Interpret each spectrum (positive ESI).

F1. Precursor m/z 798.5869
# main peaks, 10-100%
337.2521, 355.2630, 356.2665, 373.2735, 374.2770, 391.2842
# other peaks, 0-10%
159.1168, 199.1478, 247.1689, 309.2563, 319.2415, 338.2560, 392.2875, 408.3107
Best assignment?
Ion formula probably C48H80NO8+. Another ion of the same compound would help confirm this. RT = 5.3 min.
Annotated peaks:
159.1168 = C12H15+
319.2415 = C24H31+
337.2521 = C24H33O+
355.2630 = C24H35O2+
373.2735 = C24H37O3+
391.2842 = C24H39O4+
408.3107 = C24H42NO4+

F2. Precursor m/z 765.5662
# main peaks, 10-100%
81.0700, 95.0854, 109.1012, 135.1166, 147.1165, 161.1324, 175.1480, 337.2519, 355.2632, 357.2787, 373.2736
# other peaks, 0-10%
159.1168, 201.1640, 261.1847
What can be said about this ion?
Ion formula probably C48H77O7+. This spectrum alone may not be enough to confirm it. RT = 5.3 min.
Annotated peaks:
81.0700 = C6H9+
95.0854 = C7H11+
109.1012 = C8H13+
135.1166 = C10H15+
147.1165 = C11H15+
159.1168 = C12H15+
161.1324 = C12H17+
175.1480 = C13H19+
201.1640 = C15H21+
261.1847 = C17H25O2+
337.2519 = C24H33O+
355.2632 = C24H35O2+
357.2787 = C24H37O2+
373.2736 = C24H37O3+
Structure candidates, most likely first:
15% CC(CCC(=O)OC1CCC2(C)C(C1)CC(O)C1C2CCC2(C)C(C(C)CCC(=O)O)CCC12)C1CCC2C3C(=O)CC4CC(O)CCC4(C)C3CCC12C as [M+H]+
5% CC(CCC(=O)O)C1CCC2C3C(O)CC4CC(OC(=O)CCC(C)C5CCC6C7C(O)CC8CC(O)CCC8(C)C7CC(O)C56C)CCC4(C)C3CCC12C as [M+H-H2O]+
3% CC(CCC(=O)OC1CCC2(C)C(CCC3C2CC(O)C2(C)C(C(C)CCC(=O)O)CCC32)C1)C1CCC2C3CCC4CC(O)CCC4(C)C3CC(=O)C12C as [M+H]+
77% other

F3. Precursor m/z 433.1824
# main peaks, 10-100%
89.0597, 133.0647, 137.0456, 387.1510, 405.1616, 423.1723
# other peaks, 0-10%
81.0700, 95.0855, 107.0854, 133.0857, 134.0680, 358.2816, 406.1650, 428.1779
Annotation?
Small ions: 137.0456 C5H5N4O+, 95.0855 C7H11+, 89.0597 C4H9O2+, 81.0700 C6H9+. RT = 5.4 min

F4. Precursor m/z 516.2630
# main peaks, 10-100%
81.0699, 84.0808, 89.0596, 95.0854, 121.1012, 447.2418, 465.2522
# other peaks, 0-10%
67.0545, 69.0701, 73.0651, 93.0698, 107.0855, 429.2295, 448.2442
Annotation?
Tentative formulas, best first: C25H42NO8S+ (97% of fragment height). Small ions: 107.0855 C8H11+, 95.0854 C7H11+, 93.0698 C7H9+, 89.0596 C4H9O2+, 84.0808 C5H10N+, 81.0699 C6H9+, 73.0651 C4H9O+, 69.0701 C5H9+, 67.0545 C5H7+. RT = 5.3 min

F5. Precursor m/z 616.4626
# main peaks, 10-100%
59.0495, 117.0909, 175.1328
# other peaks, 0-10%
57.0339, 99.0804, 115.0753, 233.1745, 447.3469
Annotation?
[M+NH4]+ of C30H62O11, probably PPG (10), CC(O)COC(C)COC(C)COC(C)COC(C)COC(C)COC(C)COC(C)COC(C)COC(C)CO. RT = 5.2 min.
Annotated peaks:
57.0339 = C3H5O+
59.0495 = C3H7O+
115.0753 = C6H11O2+
117.0909 = C6H13O2+
175.1328 = C9H19O3+
233.1745 = C12H25O4+
Structure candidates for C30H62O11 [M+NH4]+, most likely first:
81% PPG (10), CC(O)COC(C)COC(C)COC(C)COC(C)COC(C)COC(C)COC(C)COC(C)COC(C)CO
6% CC(O)COC(C)COC(C)COC(C)COC(C)COCC(C)OCC(C)OCC(C)OCC(C)OCC(C)O
13% other

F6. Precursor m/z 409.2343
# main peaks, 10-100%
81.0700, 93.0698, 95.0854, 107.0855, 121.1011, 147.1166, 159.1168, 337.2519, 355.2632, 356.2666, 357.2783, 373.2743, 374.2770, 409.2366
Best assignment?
Ion formula probably C24H34NaO4+. RT = 5.3 min.
Annotated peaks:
81.0700 = C6H9+
93.0698 = C7H9+
95.0854 = C7H11+
107.0855 = C8H11+
147.1166 = C11H15+
159.1168 = C12H15+
409.2366 = C24H34NaO4+ (precursor)

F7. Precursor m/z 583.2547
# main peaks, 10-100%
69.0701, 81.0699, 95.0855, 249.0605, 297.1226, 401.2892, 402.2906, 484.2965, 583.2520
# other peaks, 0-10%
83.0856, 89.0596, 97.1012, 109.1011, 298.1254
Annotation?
Ion formula probably C33H35N4O6+. RT = 5.2 min.
Annotated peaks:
69.0701 = C5H9+
81.0699 = C6H9+
83.0856 = C6H11+
95.0855 = C7H11+
97.1012 = C7H13+
109.1011 = C8H13+
297.1226 = C17H17N2O3+
583.2520 = C33H35N4O6+ (precursor)

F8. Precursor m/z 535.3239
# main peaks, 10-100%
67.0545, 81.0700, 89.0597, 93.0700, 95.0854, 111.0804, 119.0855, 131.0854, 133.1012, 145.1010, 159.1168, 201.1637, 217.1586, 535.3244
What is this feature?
Tentative formulas, best first: C25H47N2O10+ (100% of fragment height). Small ions: 159.1168 C12H15+, 145.1010 C11H13+, 131.0854 C10H11+, 119.0855 C9H11+, 111.0804 C7H11O+, 95.0854 C7H11+, 93.0700 C7H9+, 89.0597 C4H9O2+, 81.0700 C6H9+, 67.0545 C5H7+. RT = 5.2 min

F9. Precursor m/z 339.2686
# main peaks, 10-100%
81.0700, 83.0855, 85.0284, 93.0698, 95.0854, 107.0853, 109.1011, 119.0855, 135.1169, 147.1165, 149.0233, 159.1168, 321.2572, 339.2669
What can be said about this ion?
Ion formula probably C24H35O+. RT = 5.3 min.
Annotated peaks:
81.0700 = C6H9+
83.0855 = C6H11+
93.0698 = C7H9+
95.0854 = C7H11+
107.0853 = C8H11+
109.1011 = C8H13+
119.0855 = C9H11+
135.1169 = C10H15+
147.1165 = C11H15+
159.1168 = C12H15+
321.2572 = C24H33+ (H2O lost)
339.2669 = C24H35O+ (precursor)

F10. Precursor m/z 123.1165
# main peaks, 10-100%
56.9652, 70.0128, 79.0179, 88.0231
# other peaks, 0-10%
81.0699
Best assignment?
Ion formula probably C9H15+. Much of the strong signal is not assigned to this ion. RT = 5.3 min

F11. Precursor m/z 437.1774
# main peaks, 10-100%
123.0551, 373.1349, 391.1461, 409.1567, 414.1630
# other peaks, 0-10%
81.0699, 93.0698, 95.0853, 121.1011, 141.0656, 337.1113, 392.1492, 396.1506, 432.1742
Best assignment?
Small ions: 141.0656 C6H9N2O2+, 123.0551 C6H7N2O+. RT = 5.2 min

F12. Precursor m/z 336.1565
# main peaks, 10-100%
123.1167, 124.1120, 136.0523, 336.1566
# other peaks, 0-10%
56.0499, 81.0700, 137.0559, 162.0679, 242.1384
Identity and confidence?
Ion formula probably C15H27ClNO5+. RT = 5.2 min.
Annotated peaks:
81.0700 = C6H9+
123.1167 = C9H15+
124.1120 = C8H14N+
136.0523 = C5H11ClNO+
242.1384 = C12H20NO4+ (C3H7ClO lost)
336.1566 = C15H27ClNO5+ (precursor)
Structure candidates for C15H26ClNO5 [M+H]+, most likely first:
15% CC1(C)CC(OC(=O)CCC(=O)O)CC(C)(C)N1OCCCl (in silico)
85% other

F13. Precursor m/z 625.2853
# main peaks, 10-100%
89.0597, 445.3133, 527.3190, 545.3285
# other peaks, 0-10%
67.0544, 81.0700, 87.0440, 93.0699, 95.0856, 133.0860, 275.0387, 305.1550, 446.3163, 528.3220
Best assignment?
Likely formula C26H50O13S ([M+Na]+, ion C26H50NaO13S+). Another ion of the same compound would help confirm this. RT = 5.3 min.
Annotated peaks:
67.0544 = C5H7+
81.0700 = C6H9+
87.0440 = C4H7O2+
89.0597 = C4H9O2+
93.0699 = C7H9+
95.0856 = C7H11+
275.0387 = C10H11O9+
445.3133 = C22H46NaO7+
527.3190 = C26H48NaO9+ (H2O4S lost)
545.3285 = C26H50NaO10+ (SO3 lost)

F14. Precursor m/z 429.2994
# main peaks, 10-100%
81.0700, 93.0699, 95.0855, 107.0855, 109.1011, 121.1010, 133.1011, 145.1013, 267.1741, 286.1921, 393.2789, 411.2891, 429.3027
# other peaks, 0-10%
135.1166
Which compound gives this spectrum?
Mass differences fit H2O to 411.2891, 2 H2O to 393.2789. Small ions: 145.1013 C11H13+, 135.1166 C10H15+, 109.1011 C8H13+, 107.0855 C8H11+, 95.0855 C7H11+, 93.0699 C7H9+, 81.0700 C6H9+. RT = 5.3 min

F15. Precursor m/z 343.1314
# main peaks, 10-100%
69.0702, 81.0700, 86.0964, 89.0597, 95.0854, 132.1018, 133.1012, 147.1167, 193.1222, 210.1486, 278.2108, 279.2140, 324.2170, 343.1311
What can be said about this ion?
Small ions: 147.1167 C11H15+, 132.1018 C6H14NO2+, 95.0854 C7H11+, 89.0597 C4H9O2+, 86.0964 C5H12N+, 81.0700 C6H9+, 69.0702 C5H9+. RT = 5.2 min

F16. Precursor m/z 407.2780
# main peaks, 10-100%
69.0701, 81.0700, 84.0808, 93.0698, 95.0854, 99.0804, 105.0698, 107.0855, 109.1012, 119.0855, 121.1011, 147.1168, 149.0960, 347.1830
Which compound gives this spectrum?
Small ions: 149.0960 C10H13O+, 147.1168 C11H15+, 119.0855 C9H11+, 109.1012 C8H13+, 107.0855 C8H11+, 105.0698 C8H9+, 99.0804 C6H11O+, 95.0854 C7H11+, 93.0698 C7H9+, 84.0808 C5H10N+, 81.0700 C6H9+, 69.0701 C5H9+. RT = 5.3 min

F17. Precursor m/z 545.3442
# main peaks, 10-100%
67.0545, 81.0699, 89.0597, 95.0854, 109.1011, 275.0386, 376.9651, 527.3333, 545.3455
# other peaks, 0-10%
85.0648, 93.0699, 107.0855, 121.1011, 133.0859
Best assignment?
Mass differences fit H2O to 527.3333. Small ions: 109.1011 C8H13+, 107.0855 C8H11+, 95.0854 C7H11+, 93.0699 C7H9+, 89.0597 C4H9O2+, 85.0648 C5H9O+, 81.0699 C6H9+, 67.0545 C5H7+. RT = 5.2 min

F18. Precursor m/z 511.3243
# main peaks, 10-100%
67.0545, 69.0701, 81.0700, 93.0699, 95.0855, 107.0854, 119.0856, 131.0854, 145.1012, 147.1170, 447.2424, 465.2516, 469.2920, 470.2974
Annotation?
Ion formula probably C28H47O8+. RT = 5.3 min.
Annotated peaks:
67.0545 = C5H7+
69.0701 = C5H9+
81.0700 = C6H9+
93.0699 = C7H9+
95.0855 = C7H11+
107.0854 = C8H11+
119.0856 = C9H11+
131.0854 = C10H11+
145.1012 = C11H13+
147.1170 = C11H15+

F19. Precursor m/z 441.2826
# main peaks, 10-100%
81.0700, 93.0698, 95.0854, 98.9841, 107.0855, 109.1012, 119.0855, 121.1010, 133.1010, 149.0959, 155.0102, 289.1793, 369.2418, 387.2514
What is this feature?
Likely formula C24H40O7 ([M+H]+, ion C24H41O7+). This scan alone may not settle the call. RT = 5.4 min.
Annotated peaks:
81.0700 = C6H9+
93.0698 = C7H9+
95.0854 = C7H11+
107.0855 = C8H11+
109.1012 = C8H13+
119.0855 = C9H11+
149.0959 = C10H13O+
369.2418 = C24H33O3+ (H8O4 lost)
387.2514 = C24H35O4+ (3 H2O lost)

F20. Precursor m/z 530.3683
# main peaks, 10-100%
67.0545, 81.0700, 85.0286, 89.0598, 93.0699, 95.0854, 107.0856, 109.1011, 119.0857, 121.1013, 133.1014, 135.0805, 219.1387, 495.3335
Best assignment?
Ion formula probably C28H52NO8+. RT = 5.4 min.
Annotated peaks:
67.0545 = C5H7+
81.0700 = C6H9+
85.0286 = C4H5O2+
93.0699 = C7H9+
95.0854 = C7H11+
107.0856 = C8H11+
109.1011 = C8H13+
119.0857 = C9H11+
135.0805 = C9H11O+
219.1387 = C14H19O2+
495.3335 = C28H47O7+ (H2O + NH3 lost)

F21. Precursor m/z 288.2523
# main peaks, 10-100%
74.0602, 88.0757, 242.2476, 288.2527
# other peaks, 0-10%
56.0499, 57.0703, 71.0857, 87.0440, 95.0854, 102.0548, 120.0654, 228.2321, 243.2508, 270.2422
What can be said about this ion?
Likely formula C16H33NO3 ([M+H]+, ion C16H34NO3+). RT = 5.1 min.
Annotated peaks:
56.0499 = C3H6N+
57.0703 = C4H9+
71.0857 = C5H11+
74.0602 = C3H8NO+
87.0440 = C4H7O2+
88.0757 = C4H10NO+
95.0854 = C7H11+
102.0548 = C4H8NO2+
120.0654 = C4H10NO3+
228.2321 = C14H30NO+ (C2H4O2 lost)
242.2476 = C15H32NO+ (CH2O2 lost)
270.2422 = C16H32NO2+ (H2O lost)
288.2527 = C16H34NO3+ (precursor)
Structure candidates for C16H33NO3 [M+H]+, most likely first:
25% 2-[dodecyl(2-hydroxyethyl)amino]acetic acid, CCCCCCCCCCCCN(CCO)CC(=O)O
75% other

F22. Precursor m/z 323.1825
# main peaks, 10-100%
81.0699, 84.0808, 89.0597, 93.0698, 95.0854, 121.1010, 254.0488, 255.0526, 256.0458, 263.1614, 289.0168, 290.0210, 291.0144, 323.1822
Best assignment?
Mass differences fit C2H4O2 to 263.1614. Small ions: 95.0854 C7H11+, 93.0698 C7H9+, 89.0597 C4H9O2+, 84.0808 C5H10N+, 81.0699 C6H9+. RT = 5.4 min

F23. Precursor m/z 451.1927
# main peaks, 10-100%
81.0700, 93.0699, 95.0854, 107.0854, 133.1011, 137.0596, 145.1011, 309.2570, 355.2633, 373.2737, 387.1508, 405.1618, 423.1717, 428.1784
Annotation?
Ion formula probably C21H32NaO9+. Another ion of the same compound would help confirm this. Much of the strong signal is not assigned to this ion. RT = 5.4 min

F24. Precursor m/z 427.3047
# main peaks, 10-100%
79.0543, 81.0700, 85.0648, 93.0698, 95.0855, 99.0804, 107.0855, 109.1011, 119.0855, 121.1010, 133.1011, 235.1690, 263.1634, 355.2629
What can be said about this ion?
Small ions: 119.0855 C9H11+, 109.1011 C8H13+, 107.0855 C8H11+, 99.0804 C6H11O+, 95.0855 C7H11+, 93.0698 C7H9+, 85.0648 C5H9O+, 81.0700 C6H9+, 79.0543 C6H7+. RT = 5.3 min

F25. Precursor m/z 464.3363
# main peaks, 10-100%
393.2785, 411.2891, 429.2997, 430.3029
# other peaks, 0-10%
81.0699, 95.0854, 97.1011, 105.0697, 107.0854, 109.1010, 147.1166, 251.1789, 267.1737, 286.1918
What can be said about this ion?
Likely formula C27H42O5 ([M+NH4]+, ion C27H46NO5+). RT = 5.2 min.
Annotated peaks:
81.0699 = C6H9+
95.0854 = C7H11+
109.1010 = C8H13+
147.1166 = C11H15+
393.2785 = C27H37O2+ (H9NO3 lost)
411.2891 = C27H39O3+ (2 H2O + NH3 lost)
429.2997 = C27H41O4+ (H2O + NH3 lost)

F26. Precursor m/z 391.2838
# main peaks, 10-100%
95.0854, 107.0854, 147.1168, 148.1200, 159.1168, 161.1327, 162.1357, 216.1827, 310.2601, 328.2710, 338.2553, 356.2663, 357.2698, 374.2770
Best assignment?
Composition C24H39O4+; not identified further. This scan alone may not settle the call. Much of the strong signal is not assigned to this ion. RT = 5.2 min

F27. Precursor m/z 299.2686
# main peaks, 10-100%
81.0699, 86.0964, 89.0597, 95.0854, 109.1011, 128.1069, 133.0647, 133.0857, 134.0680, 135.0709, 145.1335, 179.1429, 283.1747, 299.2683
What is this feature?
Likely formula C17H34N2O2 ([M+H]+, ion C17H35N2O2+). RT = 5.2 min.
Annotated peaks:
81.0699 = C6H9+
86.0964 = C5H12N+
95.0854 = C7H11+
109.1011 = C8H13+
128.1069 = C7H14NO+
133.0647 = C9H9O+
145.1335 = C7H17N2O+
299.2683 = C17H35N2O2+ (precursor)
Structure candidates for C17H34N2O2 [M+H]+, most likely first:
17% CCCCCCCCCC(=O)NCCCCCNC(C)=O (in silico)
83% other

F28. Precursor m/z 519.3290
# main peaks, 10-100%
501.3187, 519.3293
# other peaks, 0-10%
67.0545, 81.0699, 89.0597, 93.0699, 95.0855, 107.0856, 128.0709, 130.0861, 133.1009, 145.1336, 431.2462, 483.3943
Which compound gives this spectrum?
Tentative formulas, best first: C25H47N2O9+ (90% of fragment height). Mass differences fit H2O to 501.3187. Small ions: 145.1336 C7H17N2O+, 130.0861 C6H12NO2+, 128.0709 C6H10NO2+, 107.0856 C8H11+, 95.0855 C7H11+, 93.0699 C7H9+, 89.0597 C4H9O2+, 81.0699 C6H9+, 67.0545 C5H7+. RT = 5.3 min

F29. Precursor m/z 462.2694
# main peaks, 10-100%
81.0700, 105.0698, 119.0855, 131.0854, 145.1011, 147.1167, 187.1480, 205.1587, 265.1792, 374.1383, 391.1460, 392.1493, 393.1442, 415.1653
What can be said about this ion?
Likely formula C22H36O9 ([M+NH4]+, ion C22H40NO9+). RT = 5.2 min.
Annotated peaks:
81.0700 = C6H9+
105.0698 = C8H9+
119.0855 = C9H11+
131.0854 = C10H11+
145.1011 = C11H13+
147.1167 = C11H15+
187.1480 = C14H19+
205.1587 = C14H21O+
265.1792 = C16H25O3+

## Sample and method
Species: Homo sapiens
MS platform: Q Exactive
Study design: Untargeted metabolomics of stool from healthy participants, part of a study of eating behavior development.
Method: C18 RP-UHPLC, Q Exactive, positive mode
Clinical group: healthy
Material: stool
Extract: ethanol-water (9:1)
Study: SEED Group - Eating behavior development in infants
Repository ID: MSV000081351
